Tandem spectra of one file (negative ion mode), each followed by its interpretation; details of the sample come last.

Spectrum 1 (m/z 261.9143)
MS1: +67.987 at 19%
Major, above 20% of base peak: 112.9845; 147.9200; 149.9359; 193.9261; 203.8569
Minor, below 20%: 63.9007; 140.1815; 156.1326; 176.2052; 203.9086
Likely inorganic or metal-containing ion. Elutes at 19.1 min. CE 21.5.

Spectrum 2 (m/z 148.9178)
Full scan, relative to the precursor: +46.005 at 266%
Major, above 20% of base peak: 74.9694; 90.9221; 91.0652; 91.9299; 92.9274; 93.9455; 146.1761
Likely inorganic or metal-containing ion. Elutes at 19.1 min. CE 21.5.

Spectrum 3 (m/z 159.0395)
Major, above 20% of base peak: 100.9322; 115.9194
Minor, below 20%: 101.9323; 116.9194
Likely inorganic or metal-containing ion. The spectrum may be mixed. Elutes at 19.1 min. CE 21.5.

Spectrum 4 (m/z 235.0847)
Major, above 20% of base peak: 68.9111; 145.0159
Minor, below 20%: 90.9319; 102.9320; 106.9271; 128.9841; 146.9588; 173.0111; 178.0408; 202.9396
Likely inorganic or metal-containing ion. This scan alone may not settle the call. Elutes at 19.2 min. CE 21.5.

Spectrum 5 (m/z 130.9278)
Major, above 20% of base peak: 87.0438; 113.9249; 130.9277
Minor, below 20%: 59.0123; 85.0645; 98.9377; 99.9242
Likely inorganic or metal-containing ion. Elutes at 19.1 min. CE 21.5.

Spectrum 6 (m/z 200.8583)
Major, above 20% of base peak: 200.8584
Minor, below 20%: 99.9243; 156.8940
Likely inorganic or metal-containing ion. This scan alone may not settle the call. Elutes at 19.0 min. CE 21.5.

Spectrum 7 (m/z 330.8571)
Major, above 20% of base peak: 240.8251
Likely inorganic or metal-containing ion. This scan alone may not settle the call. Elutes at 19.1 min. CE 21.5.

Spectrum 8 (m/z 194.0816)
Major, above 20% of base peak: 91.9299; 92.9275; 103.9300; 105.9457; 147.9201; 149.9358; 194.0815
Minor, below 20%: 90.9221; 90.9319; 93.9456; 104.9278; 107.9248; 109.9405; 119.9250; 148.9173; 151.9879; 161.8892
Likely inorganic or metal-containing ion. The spectrum may be mixed. Elutes at 19.1 min. CE 21.5.

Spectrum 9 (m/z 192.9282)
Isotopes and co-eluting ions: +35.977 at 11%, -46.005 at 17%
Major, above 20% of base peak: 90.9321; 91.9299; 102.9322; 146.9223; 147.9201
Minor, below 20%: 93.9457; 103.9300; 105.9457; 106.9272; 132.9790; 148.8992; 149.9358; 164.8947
Likely inorganic or metal-containing ion. Elutes at 19.1 min. CE 21.5.

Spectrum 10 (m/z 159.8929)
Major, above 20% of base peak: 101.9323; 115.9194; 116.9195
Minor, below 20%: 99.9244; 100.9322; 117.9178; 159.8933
Likely inorganic or metal-containing ion. The spectrum may be mixed. Elutes at 19.1 min. CE 21.5.

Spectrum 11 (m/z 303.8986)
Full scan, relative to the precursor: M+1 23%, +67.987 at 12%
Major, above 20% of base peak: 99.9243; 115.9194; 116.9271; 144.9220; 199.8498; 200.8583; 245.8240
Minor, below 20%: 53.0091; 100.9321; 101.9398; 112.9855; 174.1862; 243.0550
Likely inorganic or metal-containing ion. Elutes at 19.1 min. CE 21.5.

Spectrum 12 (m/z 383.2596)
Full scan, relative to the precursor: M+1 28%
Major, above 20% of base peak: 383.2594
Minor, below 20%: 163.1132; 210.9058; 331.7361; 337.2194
Ion formula probably C25H35O3-. Elutes at 19.0 min. CE 21.5.

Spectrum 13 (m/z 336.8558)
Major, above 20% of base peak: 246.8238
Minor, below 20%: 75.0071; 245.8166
Likely inorganic or metal-containing ion. Elutes at 19.2 min. CE 21.5.

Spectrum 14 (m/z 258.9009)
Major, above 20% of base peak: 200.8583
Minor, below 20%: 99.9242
Likely inorganic or metal-containing ion. This scan alone may not settle the call. Elutes at 19.0 min. CE 21.5.

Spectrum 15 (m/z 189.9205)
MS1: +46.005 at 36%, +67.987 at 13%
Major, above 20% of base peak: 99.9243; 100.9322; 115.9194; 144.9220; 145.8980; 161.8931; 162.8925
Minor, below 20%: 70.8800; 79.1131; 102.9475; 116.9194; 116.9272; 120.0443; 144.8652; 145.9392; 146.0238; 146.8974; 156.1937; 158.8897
Likely inorganic or metal-containing ion. Elutes at 19.1 min. CE 21.5.

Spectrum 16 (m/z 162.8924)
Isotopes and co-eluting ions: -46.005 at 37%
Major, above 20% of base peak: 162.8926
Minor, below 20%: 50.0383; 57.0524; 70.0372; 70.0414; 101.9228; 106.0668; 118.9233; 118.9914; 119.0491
Likely inorganic or metal-containing ion. This scan alone may not settle the call. Elutes at 19.2 min. CE 21.5.

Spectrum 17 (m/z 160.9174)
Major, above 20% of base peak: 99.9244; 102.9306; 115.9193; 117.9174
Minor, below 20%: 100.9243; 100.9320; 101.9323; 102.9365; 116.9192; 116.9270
Likely inorganic or metal-containing ion. The spectrum may be mixed. Elutes at 19.1 min. CE 21.5.

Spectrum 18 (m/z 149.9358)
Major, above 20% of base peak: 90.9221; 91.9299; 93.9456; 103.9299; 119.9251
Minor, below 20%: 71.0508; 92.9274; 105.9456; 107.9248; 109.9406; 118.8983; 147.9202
Likely inorganic or metal-containing ion. Elutes at 19.1 min. CE 21.5.

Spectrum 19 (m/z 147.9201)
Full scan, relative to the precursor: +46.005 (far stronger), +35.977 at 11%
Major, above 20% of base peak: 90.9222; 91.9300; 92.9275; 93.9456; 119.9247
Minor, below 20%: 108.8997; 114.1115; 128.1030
Likely inorganic or metal-containing ion. Elutes at 19.1 min. CE 21.5.

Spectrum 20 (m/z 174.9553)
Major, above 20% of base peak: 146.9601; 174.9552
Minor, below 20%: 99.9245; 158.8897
Likely inorganic or metal-containing ion. This scan alone may not settle the call. Elutes at 19.1 min. CE 21.5.

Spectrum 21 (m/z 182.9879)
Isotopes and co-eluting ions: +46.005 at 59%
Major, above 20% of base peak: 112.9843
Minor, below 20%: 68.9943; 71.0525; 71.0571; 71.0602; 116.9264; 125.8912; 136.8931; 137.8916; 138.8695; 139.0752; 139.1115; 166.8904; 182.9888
Likely inorganic or metal-containing ion. This scan alone may not settle the call. Elutes at 19.0 min. CE 21.5.

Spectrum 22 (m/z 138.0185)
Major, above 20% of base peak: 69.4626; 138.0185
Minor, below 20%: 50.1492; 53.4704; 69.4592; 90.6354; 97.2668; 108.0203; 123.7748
Likely inorganic or metal-containing ion. This scan alone may not settle the call. Elutes at 19.2 min. CE 21.5.

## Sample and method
Species: Solanum lycopersicum
Mass spectrometer: Thermo Q Exactive Plus Orbitrap
Sample metadata: extract: isopropanol/chloroform/methanol lipid extraction; method: C30 reversed phase, negative mode; material: roots; strain: Moneymaker; treatment: control (no waterlogging); chromatography: Reversed phase; Thermo Accucore C30 (150 x 2.1mm,2.6um)
Project: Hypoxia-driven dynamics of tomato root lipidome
